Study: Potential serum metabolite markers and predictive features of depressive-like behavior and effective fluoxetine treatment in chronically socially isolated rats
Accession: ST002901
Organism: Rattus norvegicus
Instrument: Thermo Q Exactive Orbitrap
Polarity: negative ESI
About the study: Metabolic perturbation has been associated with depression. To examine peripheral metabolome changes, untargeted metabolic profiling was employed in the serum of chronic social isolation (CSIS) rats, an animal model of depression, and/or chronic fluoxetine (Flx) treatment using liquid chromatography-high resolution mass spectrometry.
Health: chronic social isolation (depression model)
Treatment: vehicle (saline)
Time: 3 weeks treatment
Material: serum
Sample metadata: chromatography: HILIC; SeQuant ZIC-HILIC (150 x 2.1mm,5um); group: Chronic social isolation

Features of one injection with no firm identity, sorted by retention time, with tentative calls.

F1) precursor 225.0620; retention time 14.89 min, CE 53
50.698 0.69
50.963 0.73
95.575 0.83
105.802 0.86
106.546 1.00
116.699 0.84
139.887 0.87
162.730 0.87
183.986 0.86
Tentative composition C8H9N4O4-. Another ion of the same compound would help confirm this. Much of the strong signal is not assigned to this ion.

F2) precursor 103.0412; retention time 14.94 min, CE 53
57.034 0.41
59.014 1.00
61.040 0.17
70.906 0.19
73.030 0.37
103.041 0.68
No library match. No formula scored well. Losses from the precursor: CH2O to 73.030.

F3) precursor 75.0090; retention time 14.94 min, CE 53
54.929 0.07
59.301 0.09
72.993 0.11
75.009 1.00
C2H3O3-; most likely C2H4O3 as [M-H]-. No structure assigned.

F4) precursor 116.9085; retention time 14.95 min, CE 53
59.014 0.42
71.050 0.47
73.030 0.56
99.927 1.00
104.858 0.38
Reads as inorganic or metal-containing ion. This scan alone may not settle the call. The spectrum may be mixed.

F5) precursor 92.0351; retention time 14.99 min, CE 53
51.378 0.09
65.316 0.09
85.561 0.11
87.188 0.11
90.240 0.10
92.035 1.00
Tentative composition C2H6NO3-. This scan alone may not settle the call.

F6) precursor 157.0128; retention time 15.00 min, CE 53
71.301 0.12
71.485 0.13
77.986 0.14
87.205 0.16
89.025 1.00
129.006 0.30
Tentative composition C5H2N4NaO-. Another ion of the same compound would help confirm this. Much of the strong signal is not assigned to this ion.

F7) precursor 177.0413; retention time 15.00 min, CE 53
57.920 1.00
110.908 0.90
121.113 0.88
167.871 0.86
Tentative composition C7H5N4O2-. Much of the strong signal is not assigned to this ion.

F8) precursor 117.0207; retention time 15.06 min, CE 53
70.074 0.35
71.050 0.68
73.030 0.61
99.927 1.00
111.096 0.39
Tentative composition C5HN4-. Another ion of the same compound would help confirm this. Much of the strong signal is not assigned to this ion. The spectrum may be mixed.

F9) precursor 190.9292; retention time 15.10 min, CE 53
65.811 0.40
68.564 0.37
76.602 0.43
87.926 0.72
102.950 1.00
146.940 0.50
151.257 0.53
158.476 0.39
Reads as inorganic or metal-containing ion. This scan alone may not settle the call.

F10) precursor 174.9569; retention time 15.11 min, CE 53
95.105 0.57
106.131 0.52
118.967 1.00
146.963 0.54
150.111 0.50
Reads as inorganic or metal-containing ion. This scan alone may not settle the call.

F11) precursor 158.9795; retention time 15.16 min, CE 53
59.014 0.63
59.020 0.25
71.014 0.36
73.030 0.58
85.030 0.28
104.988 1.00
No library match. No formula scored well.

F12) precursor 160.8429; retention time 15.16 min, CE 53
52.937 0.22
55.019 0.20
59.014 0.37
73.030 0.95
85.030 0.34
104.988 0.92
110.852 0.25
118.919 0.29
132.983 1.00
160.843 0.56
Reads as inorganic or metal-containing ion. This scan alone may not settle the call. The spectrum may be mixed.

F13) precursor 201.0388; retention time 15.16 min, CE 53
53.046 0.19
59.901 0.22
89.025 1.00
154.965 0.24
Tentative composition C7H6N4NaO2-. Another ion of the same compound would help confirm this.

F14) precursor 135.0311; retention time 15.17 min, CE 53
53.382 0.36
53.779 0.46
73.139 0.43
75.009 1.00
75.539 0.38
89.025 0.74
Tentative composition C5H3N4O-. This scan alone may not settle the call. The spectrum may be mixed.

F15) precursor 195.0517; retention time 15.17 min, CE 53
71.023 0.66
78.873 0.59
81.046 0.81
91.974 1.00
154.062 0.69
Tentative composition C7H7N4O3-. This scan alone may not settle the call. Much of the strong signal is not assigned to this ion. The spectrum may be mixed.
